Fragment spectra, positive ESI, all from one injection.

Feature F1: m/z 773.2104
71.050:7[C4H7O+] 85.029:12[C4H5O2+] 129.055:3 137.023:2 153.018:2 229.049:3 257.044:2 303.049:100[C15H11O7+] 304.053:2 465.102:30[C21H21O12+]
C33H41O21+; most likely C33H40O21 as [M+H]+. No structure assigned. Estimated probability 0.99. CE 27.5.
Chance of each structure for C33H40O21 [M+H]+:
  CC1OC(OC2C(Oc3c(-c4ccc(O)c(O)c4)oc4cc(OC5OC(CO)C(O)C(O)C5O)cc(O)c4c3=O)OC(CO)C(O)C2O)C(O)C(O)C1O (0.08)
  CC1OC(OCC2OC(Oc3c(-c4ccc(O)cc4)oc4cc(O)c(OC5OC(CO)C(O)C(O)C5O)c(O)c4c3=O)C(O)C(O)C2O)C(O)C(O)C1O (0.04)
  CC1OC(OCC2OC(Oc3cc(O)c4c(=O)c(OC5OC(CO)C(O)C(O)C5O)c(-c5ccc(O)c(O)c5)oc4c3)C(O)C(O)C2O)C(O)C(O)C1O (0.03)
  something else (0.85)

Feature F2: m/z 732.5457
57.071:77[C4H9+] 59.050:15[C3H7O+] 69.071:2 71.086:56[C5H11+] 73.065:5[C4H9O+] 85.102:44[C6H13+] 87.045:17[C4H7O2+] 89.060:100[C4H9O2+] 99.117:6[C7H15+] 103.076:5[C5H11O2+] 107.071:5[C4H11O3+] 117.091:5[C6H13O2+] 130.086:5 131.070:7[C6H11O3+] 133.086:76[C6H13O3+] 155.179:5[C11H23+] 161.117:2 175.096:5[C8H15O4+] 177.112:34[C8H17O4+] 213.221:5[C14H29O+] 221.138:6[C10H21O5+] 239.149:3 257.247:7[C16H33O2+] 283.174:4 327.201:3 459.284:2 503.307:12[C22H47O12+] 732.547:9[precursor]
C36H78NO13+; most likely C36H74O13 as [M+NH4]+. No structure assigned. Likely class: Organooxygen compounds. Estimated probability 0.89. CE 27.5.
Chance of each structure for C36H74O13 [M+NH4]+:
  CCCCCCCCCCCCOCCOCCOCCOCCOCCOCCOCCOCCOCCOCCOCCOCCO (0.46)
  something else (0.54)

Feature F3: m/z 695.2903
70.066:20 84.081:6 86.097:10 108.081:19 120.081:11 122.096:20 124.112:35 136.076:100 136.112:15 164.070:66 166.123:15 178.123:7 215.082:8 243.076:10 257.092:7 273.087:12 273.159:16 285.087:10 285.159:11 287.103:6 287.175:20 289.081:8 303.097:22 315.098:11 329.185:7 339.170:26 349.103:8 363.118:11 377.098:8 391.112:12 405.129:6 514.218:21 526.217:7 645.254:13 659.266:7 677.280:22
Mass differences fit H2O to 677.280. Low-mass fragments fit 136.112 C9H14N+, 124.112 C8H14N+, 122.096 C8H12N+, 120.081 C8H10N+, 108.081 C7H10N+, 86.097 C5H12N+, 84.081 C5H10N+, 70.066 C4H8N+. Possible markers: 70.066 (proline immonium). CE 27.5.

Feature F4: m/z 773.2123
57.034:2 70.066:2 71.050:14[C4H7O+] 83.050:3 85.029:19[C4H5O2+] 111.008:2 111.044:2 129.055:5[C6H9O3+] 147.065:2 153.018:7[C7H5O4+] 165.018:3 245.044:4 273.039:5[C14H9O6+] 303.049:2 319.044:100[C15H11O8+] 320.048:3
Tentatively Myricetin 3-(2G-rhamnosylrutinoside), CC1OC(OCC2OC(Oc3c(-c4cc(O)c(O)c(O)c4)oc4cc(O)cc(O)c4c3=O)C(OC3OC(C)C(O)C(O)C3O)C(O)C2O)C(O)C(O)C1O or a related isomer (C33H40O21, [M+H]+). Estimated probability 0.52. CE 27.5.

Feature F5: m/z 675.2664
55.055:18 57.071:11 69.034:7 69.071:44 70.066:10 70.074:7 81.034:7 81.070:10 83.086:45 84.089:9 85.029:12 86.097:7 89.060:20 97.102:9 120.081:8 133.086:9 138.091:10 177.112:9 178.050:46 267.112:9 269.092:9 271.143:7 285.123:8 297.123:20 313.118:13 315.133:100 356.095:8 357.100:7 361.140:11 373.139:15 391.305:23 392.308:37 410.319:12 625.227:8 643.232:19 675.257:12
Low-mass fragments fit 120.081 C8H10N+, 97.102 C7H13+, 89.060 C4H9O2+, 86.097 C5H12N+, 85.029 C4H5O2+, 83.086 C6H11+, 81.070 C6H9+, 81.034 C5H5O+, 70.066 C4H8N+, 69.071 C5H9+, 69.034 C4H5O+, 57.071 C4H9+, 55.055 C4H7+. Possible markers: 89.060 (polyethylene glycol unit). CE 27.5.

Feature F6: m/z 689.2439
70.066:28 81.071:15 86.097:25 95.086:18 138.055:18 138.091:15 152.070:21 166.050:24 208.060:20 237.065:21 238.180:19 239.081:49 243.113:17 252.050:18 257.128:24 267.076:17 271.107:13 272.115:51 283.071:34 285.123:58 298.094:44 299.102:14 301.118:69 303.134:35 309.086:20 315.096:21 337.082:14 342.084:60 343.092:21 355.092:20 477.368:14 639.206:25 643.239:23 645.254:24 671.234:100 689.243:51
Candidate ion formulas, none certain: C35H37N4O11+, score 0.26. Mass differences fit H2O to 671.234, CO2 to 645.254, CH2O2 to 643.239. Low-mass fragments fit 95.086 C7H11+, 86.097 C5H12N+, 81.071 C6H9+, 70.066 C4H8N+. Possible markers: 86.097 (leucine or isoleucine immonium), 70.066 (proline immonium). CE 27.5.

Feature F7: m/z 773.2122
71.050:10[C4H7O+] 85.029:15[C4H5O2+] 129.055:3 137.023:2 153.018:2 229.050:3 257.044:2 303.049:100[C15H11O7+] 319.044:6[C15H11O8+] 465.102:30[C21H21O12+]
C33H41O21+; most likely C33H40O21 as [M+H]+. No structure assigned. Estimated probability 0.99. CE 27.5.
Chance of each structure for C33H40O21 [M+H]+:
  CC1OC(OC2C(Oc3c(-c4ccc(O)c(O)c4)oc4cc(OC5OC(CO)C(O)C(O)C5O)cc(O)c4c3=O)OC(CO)C(O)C2O)C(O)C(O)C1O (0.08)
  CC1OC(OCC2OC(Oc3c(-c4ccc(O)cc4)oc4cc(O)c(OC5OC(CO)C(O)C(O)C5O)c(O)c4c3=O)C(O)C(O)C2O)C(O)C(O)C1O (0.04)
  CC1OC(OCC2OC(Oc3cc(O)c4c(=O)c(OC5OC(CO)C(O)C(O)C5O)c(-c5ccc(O)c(O)c5)oc4c3)C(O)C(O)C2O)C(O)C(O)C1O (0.03)
  something else (0.85)

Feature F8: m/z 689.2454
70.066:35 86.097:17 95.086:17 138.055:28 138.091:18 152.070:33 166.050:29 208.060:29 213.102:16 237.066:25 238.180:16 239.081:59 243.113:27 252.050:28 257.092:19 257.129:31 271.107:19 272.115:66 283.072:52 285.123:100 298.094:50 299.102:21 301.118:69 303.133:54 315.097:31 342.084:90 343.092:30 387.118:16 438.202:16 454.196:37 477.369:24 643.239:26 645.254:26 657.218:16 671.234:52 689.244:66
Candidate ion formulas, none certain: C32H38FN4O12+, score 0.78; C35H37N4O11+, score 0.20. Top candidate: [M+H]+ of C32H37FN4O12. Assuming C32H38FN4O12+: main product ions: 671.234 C32H36FN4O11+, 315.097 C16H15N2O5+, 303.133 C16H19N2O4+, 301.118 C16H17N2O4+, 299.102 C16H15N2O4+, 298.094 C10H17FNO8+, 285.123 C16H17N2O3+, 272.115 C9H19FNO7+, 271.107 C15H15N2O3+, 257.092 C14H13N2O3+, 252.050 C11H10NO6+, 243.113 C14H15N2O2+, 239.081 C14H11N2O2+, 238.180 C14H24NO2+, 237.066 C14H9N2O2+, 213.102 C13H13N2O+, 208.060 C10H10NO4+, 166.050 C8H8NO3+, 152.070 C8H10NO2+, 138.091 C8H12NO+, 138.055 C7H8NO2+, 95.086 C7H11+, 86.097 C5H12N+, 70.066 C4H8N+. Mass differences fit CH2O2 to 643.239. CE 27.5.

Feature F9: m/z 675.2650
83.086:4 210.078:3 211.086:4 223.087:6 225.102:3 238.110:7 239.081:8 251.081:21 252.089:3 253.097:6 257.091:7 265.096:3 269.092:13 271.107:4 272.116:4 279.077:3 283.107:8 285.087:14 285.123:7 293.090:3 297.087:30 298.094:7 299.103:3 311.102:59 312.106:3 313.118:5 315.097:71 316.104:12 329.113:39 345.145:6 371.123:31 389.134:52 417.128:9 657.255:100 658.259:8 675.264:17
Candidate ion formulas, none certain: C35H39N4O10+, score 0.37. Mass differences fit H2O to 657.255. CE 27.5.

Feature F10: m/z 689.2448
70.066:9[C4H8N+] 86.097:6[C5H12N+] 178.050:6[C9H8NO3+] 180.066:7[C9H10NO3+] 212.107:5[C14H14NO+] 222.040:13[C10H8NO5+] 237.103:7[C15H13N2O+] 239.081:5[C14H11N2O2+] 240.103:12[C15H14NO2+] 255.112:8[C15H15N2O2+] 257.128:11[C15H17N2O2+] 267.076:9[C15H11N2O3+] 270.100:10[C15H14N2O3+•] 279.077:7[C16H11N2O3+] 283.107:10[C13H17NO6+•] 291.077:12[C17H11N2O3+] 299.103:6[C16H15N2O4+] 301.118:33[C16H17N2O4+] 305.056:6[C17H9N2O4+] 309.086:8 310.058:7 310.094:8[C14H16NO7+] 311.102:10[C17H15N2O4+] 323.066:12[C17H11N2O5+] 337.081:54[C18H13N2O5+] 339.097:18[C18H15N2O5+] 355.092:92[C18H15N2O6+] 357.109:9[C18H17N2O6+] 365.076:17[C19H13N2O6+] 383.087:94[C19H15N2O7+] 401.098:100[C19H17N2O8+] 402.100:5 418.175:6[C24H24N3O4+] 436.186:7[C24H26N3O5+] 621.203:10 639.206:16
C35H37N4O11+; most likely C35H36N4O11 as [M+H]+. No structure assigned. Estimated probability 0.83. CE 27.5.

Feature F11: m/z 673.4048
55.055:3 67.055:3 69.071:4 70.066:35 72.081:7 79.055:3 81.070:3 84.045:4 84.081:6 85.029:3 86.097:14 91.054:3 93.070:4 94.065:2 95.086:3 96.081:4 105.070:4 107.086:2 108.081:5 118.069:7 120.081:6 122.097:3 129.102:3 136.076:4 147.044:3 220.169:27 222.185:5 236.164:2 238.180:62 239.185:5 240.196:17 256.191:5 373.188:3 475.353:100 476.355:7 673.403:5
Candidate ion formulas, none certain: C37H57N2O9+, score 0.13. Low-mass fragments fit 120.081 C8H10N+, 86.097 C5H12N+, 84.081 C5H10N+, 72.081 C4H10N+, 70.066 C4H8N+. Possible markers: 70.066 (proline immonium). CE 27.5.

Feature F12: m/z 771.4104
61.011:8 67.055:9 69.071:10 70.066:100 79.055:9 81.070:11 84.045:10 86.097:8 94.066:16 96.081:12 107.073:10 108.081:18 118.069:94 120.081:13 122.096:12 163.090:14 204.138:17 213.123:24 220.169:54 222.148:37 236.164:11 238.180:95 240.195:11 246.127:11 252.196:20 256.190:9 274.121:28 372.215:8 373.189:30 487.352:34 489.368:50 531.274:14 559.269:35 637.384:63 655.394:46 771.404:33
Low-mass fragments fit 122.096 C8H12N+, 120.081 C8H10N+, 108.081 C7H10N+, 96.081 C6H10N+, 94.066 C6H8N+, 86.097 C5H12N+, 84.045 C4H6NO+, 81.070 C6H9+, 79.055 C6H7+, 70.066 C4H8N+, 69.071 C5H9+, 67.055 C5H7+. Possible markers: 70.066 (proline immonium). CE 27.5.

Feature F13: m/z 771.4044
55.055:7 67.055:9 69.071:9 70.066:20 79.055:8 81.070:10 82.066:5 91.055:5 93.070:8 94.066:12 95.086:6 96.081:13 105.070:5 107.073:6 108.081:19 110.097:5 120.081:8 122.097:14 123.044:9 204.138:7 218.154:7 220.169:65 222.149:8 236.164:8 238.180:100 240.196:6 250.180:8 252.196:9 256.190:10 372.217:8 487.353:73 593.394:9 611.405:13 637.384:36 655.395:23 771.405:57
Low-mass fragments fit 123.044 C7H7O2+, 122.097 C8H12N+, 120.081 C8H10N+, 110.097 C7H12N+, 108.081 C7H10N+, 105.070 C8H9+, 96.081 C6H10N+, 95.086 C7H11+, 94.066 C6H8N+, 93.070 C7H9+, 91.055 C7H7+, 82.066 C5H8N+, 81.070 C6H9+, 79.055 C6H7+, 70.066 C4H8N+, 69.071 C5H9+, 67.055 C5H7+, 55.055 C4H7+. Possible markers: 70.066 (proline immonium). CE 27.5.

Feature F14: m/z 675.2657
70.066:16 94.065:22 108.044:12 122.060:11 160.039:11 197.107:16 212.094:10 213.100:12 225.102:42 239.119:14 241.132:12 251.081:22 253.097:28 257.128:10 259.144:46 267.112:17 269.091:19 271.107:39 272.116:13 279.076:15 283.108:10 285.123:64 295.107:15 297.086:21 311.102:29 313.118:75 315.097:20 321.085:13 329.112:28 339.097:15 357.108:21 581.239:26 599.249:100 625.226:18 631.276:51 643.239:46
Mass differences fit CH4O to 643.239, CO2 to 631.276. Low-mass fragments fit 94.065 C6H8N+, 70.066 C4H8N+. Possible markers: 70.066 (proline immonium). CE 27.5.

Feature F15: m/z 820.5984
57.071:95[C4H9+] 59.050:31[C3H7O+] 69.071:2 71.086:100[C5H11+] 73.065:4[C4H9O+] 83.086:4 85.102:94[C6H13+] 87.045:19[C4H7O2+] 89.060:94[C4H9O2+] 91.076:2 99.117:10[C7H15+] 101.097:2 107.070:4 117.091:10[C6H13O2+] 130.087:5 131.070:9[C6H11O3+] 133.086:82[C6H13O3+] 141.164:11[C10H21+] 175.097:6[C8H15O4+] 177.112:36[C8H17O4+] 199.205:26[C13H27O+] 219.122:3 221.138:7[C10H21O5+] 239.149:3 240.232:3 257.247:15[C16H33O2+] 267.181:2 283.175:6[C12H27O7+] 503.305:2 547.332:14[C24H51O13+] 803.564:2 820.604:11[precursor]
C40H86NO15+; most likely C40H82O15 as [M+NH4]+. No structure assigned. Estimated probability 0.85. CE 27.5.
Chance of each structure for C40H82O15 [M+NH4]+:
  CCCCCCCCCCCCOCCOCCOCCOCCOCCOCCOCCOCCOCCOCCOCCOCCOCCOCCO (0.30)
  something else (0.70)

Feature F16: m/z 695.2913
70.066:3 110.097:4 120.081:3 136.076:5[C8H10NO+] 138.091:21[C8H12NO+] 164.070:6[C9H10NO2+] 166.086:5[C9H12NO2+] 211.086:5[C13H11N2O+] 225.102:5[C14H13N2O+] 239.118:9[C15H15N2O+] 251.117:4 253.097:5[C15H13N2O2+] 263.117:5[C17H15N2O+] 267.112:12[C16H15N2O2+] 269.128:4 279.112:9[C17H15N2O2+] 295.107:6[C17H15N2O3+] 297.123:15[C17H17N2O3+] 299.138:6[C17H19N2O3+] 309.123:10[C18H17N2O3+] 311.138:6[C18H19N2O3+] 313.118:34[C17H17N2O4+] 337.118:9[C19H17N2O4+] 339.133:5[C19H19N2O4+] 341.113:10[C18H17N2O5+] 357.144:4[C19H21N2O5+] 359.123:4 369.144:11[C20H21N2O5+] 371.160:7[C20H23N2O5+] 373.139:100[C19H21N2O6+] 374.142:4 462.202:3 480.212:4[C26H30N3O6+] 494.181:4[C27H28NO8+] 526.218:5[C27H32N3O8+] 538.218:4[C28H32N3O8+]
Best ion formula, uncertain: C35H43N4O11+. Estimated probability 0.57. CE 27.5.
Chance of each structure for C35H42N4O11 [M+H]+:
  COC(=O)C1(O)C(=O)c2c([nH]c(Cc3[nH]c(C=O)c(C)c3CCO)c2C)C1c1[nH]c(CC2NC(=O)C(C(O)CO)=C2C)c(C)c1CCC(=O)O (in silico) (0.06)
  COC(=O)C1C(=O)c2c([nH]c(Cc3[nH]c(C(=O)O)c(C)c3CCO)c2C)C1c1[nH]c(CC2NC(=O)C(C(O)CO)=C2C)c(C)c1CCC(=O)O (in silico) (0.04)
  something else (0.90)

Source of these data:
Source given for the study: Carica papaya
Acquired on: Q Exactive
Dataset: Reference metabolome of Carica papaya, several tissues, redundant spectra removed
